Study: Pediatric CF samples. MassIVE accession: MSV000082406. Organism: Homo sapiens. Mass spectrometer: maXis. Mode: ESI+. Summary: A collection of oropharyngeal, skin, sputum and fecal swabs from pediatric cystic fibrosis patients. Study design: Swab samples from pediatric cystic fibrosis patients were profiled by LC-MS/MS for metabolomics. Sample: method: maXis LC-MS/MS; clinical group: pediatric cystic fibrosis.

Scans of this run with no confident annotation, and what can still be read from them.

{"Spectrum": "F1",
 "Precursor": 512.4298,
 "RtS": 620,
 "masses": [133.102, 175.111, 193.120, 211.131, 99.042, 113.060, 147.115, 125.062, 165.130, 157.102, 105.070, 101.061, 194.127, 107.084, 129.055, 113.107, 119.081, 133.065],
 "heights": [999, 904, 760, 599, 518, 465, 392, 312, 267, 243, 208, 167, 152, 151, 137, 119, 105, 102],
 "label": ["C10H13+", "C12H15O+", "", "C12H19O3+", "", "C6H9O2+", "", "", "", "", "C8H9+", "", "", "", "C6H9O3+", "", "", "C9H9O+"]}
-> Ion C30H58NO5+, likely [M+NH4]+ of C30H54O5; structure open. This scan alone may not settle the call. Confidence 0.72.

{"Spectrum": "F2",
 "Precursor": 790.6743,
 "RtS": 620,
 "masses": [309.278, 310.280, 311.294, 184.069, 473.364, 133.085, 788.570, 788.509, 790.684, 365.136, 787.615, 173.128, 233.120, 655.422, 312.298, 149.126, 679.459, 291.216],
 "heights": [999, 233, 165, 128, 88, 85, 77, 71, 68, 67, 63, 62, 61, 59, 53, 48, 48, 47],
 "label": ["C20H37O2+", "", "C20H39O2+", "", "", "", "", "", "", "", "", "", "", "", "", "", "", "C15H31O5+"]}
-> Best ion formula, uncertain: C45H92NO9+. This ion alone may not settle the call. Confidence 0.68.

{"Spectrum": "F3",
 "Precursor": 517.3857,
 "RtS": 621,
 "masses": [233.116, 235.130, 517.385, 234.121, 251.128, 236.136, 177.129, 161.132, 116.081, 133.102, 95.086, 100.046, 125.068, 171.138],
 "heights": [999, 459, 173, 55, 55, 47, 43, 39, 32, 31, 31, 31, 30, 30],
 "label": ["C14H17O3+", "C12H20NaO3+", "precursor", "", "C14H19O4+", "", "", "", "", "", "", "", "", ""]}
-> Ion C30H54NaO5+, likely [M+Na]+ of C30H54O5; structure open. This scan alone may not settle the call. Confidence 0.82.

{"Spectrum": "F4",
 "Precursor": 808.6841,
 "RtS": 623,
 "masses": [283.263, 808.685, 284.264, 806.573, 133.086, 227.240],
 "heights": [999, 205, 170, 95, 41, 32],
 "label": ["C18H35O2+", "precursor", "", "", "", ""]}
-> [M+NH4]+ of C45H90O10; a weak lead is CCCCCCCCCCCCCCCC(=O)OCCOCCOCCOCCOCCOCCOCCOCCOCCCCCCCCCCCCC or something close to it. This scan alone may not settle the call. Confidence 0.70.
Structure candidates for C45H90O10 [M+NH4]+, most likely first: CCCCCCCCCCCCCCCC(=O)OCCOCCOCCOCCOCCOCCOCCOCCOCCCCCCCCCCCCC, p=70% | none of these, p=30%

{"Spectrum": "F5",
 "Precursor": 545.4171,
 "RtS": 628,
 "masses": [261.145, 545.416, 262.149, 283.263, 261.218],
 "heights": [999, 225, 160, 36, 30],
 "label": ["C14H22NaO3+", "precursor", "", "", ""]}
-> Best ion formula, uncertain: C32H58NaO5+. This scan alone may not settle the call. Confidence 0.78.

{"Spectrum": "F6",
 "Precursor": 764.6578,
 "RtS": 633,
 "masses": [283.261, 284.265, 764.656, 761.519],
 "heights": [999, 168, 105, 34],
 "label": ["C18H35O2+", "", "precursor", ""]}
-> Best ion formula, uncertain: C43H90NO9+. Confidence 0.66.
Structure candidates for C43H86O9 [M+NH4]+, most likely first: CCCCCCCCCCCCCCCC(=O)OCCOCCOCCOCCOCCOCCOCCOCCCCCCCCCCCCC, p=48% | none of these, p=52%

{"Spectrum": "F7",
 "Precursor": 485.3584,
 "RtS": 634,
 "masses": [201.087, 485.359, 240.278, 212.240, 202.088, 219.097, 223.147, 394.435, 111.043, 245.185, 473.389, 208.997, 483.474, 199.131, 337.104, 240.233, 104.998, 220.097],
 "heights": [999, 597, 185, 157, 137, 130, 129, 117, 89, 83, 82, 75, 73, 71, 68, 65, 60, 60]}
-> Ion formula C29H50NaO4+; adduct and structure open. This ion alone may not settle the call.

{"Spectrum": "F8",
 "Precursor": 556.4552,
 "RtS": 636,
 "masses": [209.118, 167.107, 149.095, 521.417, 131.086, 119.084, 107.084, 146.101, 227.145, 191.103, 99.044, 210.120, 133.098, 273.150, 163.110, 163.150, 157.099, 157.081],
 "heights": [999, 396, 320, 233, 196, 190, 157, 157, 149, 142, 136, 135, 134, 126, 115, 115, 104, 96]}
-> Best ion formula, uncertain: C32H62NO6+.

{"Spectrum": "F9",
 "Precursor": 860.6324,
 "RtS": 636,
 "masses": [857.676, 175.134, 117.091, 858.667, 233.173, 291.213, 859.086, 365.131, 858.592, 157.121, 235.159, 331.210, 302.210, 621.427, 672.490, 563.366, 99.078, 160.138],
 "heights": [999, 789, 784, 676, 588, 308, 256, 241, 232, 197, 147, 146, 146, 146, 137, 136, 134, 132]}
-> By mass alone: 117.091 C6H13O2+. No formula scored well. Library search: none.

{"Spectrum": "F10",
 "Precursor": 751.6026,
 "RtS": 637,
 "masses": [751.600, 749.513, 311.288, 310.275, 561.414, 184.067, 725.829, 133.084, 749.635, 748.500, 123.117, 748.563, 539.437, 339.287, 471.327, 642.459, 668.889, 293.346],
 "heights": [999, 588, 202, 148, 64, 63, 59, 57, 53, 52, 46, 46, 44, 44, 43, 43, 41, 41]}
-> By mass alone: 123.117 C9H15+. No formula scored well. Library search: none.

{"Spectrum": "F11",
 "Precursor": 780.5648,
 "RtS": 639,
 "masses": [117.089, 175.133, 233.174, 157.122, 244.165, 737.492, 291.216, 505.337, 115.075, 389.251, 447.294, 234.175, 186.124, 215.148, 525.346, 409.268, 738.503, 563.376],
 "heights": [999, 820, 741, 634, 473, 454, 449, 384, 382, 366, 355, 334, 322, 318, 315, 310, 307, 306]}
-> By mass alone: 157.122 C9H17O2+, 115.075 C6H11O2+. No formula scored well. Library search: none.

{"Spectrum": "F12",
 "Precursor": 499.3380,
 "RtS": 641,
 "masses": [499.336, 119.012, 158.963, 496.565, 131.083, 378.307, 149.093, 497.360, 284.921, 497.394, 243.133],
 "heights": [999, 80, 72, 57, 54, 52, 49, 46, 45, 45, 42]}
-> Best ion formula, uncertain: C29H48NaO5+. This ion alone may not settle the call.

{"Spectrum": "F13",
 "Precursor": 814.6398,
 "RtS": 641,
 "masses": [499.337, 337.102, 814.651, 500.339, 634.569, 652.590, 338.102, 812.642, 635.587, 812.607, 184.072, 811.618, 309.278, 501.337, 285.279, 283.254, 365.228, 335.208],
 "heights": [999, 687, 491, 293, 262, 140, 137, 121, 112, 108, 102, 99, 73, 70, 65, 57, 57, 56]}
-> Best ion formula, uncertain: C46H88NO10+. This scan alone may not settle the call.

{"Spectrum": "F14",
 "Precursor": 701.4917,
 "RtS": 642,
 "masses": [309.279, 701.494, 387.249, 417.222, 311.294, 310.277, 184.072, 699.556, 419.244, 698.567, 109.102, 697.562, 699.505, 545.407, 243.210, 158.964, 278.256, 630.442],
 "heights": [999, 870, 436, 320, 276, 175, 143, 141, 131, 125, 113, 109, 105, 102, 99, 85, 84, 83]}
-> By mass alone: 109.102 C8H13+. No formula scored well. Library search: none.

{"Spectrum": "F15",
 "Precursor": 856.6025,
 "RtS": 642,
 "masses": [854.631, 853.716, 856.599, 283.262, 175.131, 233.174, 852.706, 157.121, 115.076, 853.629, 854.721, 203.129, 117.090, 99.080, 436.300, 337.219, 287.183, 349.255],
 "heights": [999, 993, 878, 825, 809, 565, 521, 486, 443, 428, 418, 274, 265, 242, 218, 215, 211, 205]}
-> By mass alone: 115.076 C6H11O2+, 99.080 C6H11O+. No formula scored well. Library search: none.

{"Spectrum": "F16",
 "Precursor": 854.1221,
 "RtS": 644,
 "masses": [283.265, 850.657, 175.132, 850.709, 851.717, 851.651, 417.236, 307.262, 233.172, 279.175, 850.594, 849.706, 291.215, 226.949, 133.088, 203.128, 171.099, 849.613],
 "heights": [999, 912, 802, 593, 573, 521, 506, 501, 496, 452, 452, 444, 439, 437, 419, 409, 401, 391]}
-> Best ion formula, uncertain: C24H39N7O19P3S+.

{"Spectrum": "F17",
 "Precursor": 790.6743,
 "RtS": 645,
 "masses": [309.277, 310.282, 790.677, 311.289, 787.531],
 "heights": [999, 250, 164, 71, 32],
 "label": ["C20H37O2+", "", "precursor", "", ""]}
-> Ion C45H92NO9+, likely [M+NH4]+ of C45H88O9; structure open. Confidence 0.77.
Structure candidates for C45H88O9 [M+NH4]+, most likely first: CCCCCCCCC=CCCCCCCCC(=O)OCCOCCOCCOCCOCCOCCOCCOCCCCCCCCCCCCC (in silico), p=20% | none of these, p=80%

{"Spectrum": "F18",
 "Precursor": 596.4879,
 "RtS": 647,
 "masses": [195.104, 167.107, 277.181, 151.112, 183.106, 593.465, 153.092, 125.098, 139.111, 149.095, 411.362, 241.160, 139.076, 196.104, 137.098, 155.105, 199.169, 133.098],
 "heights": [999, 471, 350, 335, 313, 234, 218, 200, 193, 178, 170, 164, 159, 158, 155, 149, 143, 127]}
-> Ion formula C35H66NO6+; adduct and structure open. This scan alone may not settle the call.

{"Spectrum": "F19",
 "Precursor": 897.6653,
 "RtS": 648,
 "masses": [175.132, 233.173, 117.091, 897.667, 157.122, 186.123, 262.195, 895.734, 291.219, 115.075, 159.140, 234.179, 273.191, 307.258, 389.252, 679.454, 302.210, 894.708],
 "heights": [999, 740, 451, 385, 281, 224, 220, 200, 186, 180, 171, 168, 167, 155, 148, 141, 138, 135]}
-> By mass alone: 157.122 C9H17O2+, 117.091 C6H13O2+. No formula scored well. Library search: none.

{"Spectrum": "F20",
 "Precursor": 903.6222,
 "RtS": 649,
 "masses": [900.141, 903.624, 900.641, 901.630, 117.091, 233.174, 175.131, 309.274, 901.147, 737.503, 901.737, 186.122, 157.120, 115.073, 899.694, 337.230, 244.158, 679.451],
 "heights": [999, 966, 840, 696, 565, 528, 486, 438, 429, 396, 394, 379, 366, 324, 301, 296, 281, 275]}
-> By mass alone: 117.091 C6H13O2+. No formula scored well. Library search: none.

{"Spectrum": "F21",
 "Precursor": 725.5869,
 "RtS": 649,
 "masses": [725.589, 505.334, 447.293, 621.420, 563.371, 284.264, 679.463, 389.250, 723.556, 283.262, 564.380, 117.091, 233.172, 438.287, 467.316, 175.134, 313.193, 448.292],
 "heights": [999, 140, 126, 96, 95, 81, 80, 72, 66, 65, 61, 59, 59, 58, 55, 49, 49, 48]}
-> Best ion formula, uncertain: C41H82NaO8+. This ion alone may not settle the call.

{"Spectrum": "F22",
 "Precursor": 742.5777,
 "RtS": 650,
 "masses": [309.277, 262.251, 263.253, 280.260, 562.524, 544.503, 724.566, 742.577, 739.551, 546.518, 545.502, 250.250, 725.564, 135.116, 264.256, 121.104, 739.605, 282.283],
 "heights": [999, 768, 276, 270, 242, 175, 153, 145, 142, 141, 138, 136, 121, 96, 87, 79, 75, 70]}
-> Ion formula C42H80NO9+; adduct and structure open. This scan alone may not settle the call.

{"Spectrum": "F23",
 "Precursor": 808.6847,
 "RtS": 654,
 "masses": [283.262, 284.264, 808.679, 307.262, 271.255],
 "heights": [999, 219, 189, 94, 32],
 "label": ["C18H35O2+", "", "precursor", "C20H35O2+", ""]}
-> [M+NH4]+ of C45H90O10; a weak lead is CCCCCCCCCCCCCCCC(=O)OCCOCCOCCOCCOCCOCCOCCOCCOCCCCCCCCCCCCC or something close to it. Confidence 0.60.
Structure candidates for C45H90O10 [M+NH4]+, most likely first: CCCCCCCCCCCCCCCC(=O)OCCOCCOCCOCCOCCOCCOCCOCCOCCCCCCCCCCCCC, p=60% | none of these, p=40%

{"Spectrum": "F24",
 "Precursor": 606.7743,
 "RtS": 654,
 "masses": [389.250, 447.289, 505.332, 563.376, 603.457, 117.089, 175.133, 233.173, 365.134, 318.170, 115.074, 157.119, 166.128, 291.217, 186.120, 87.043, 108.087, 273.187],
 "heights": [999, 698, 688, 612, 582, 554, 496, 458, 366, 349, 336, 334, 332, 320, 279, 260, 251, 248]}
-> By mass alone: 87.043 C4H7O2+. No formula scored well. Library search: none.

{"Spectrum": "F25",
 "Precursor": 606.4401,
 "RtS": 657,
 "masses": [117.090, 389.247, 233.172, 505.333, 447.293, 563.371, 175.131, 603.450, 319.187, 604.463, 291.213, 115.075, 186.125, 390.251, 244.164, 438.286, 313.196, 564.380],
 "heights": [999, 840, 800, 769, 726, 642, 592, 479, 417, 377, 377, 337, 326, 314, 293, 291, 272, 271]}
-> By mass alone: 115.075 C6H11O2+. No formula scored well. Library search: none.
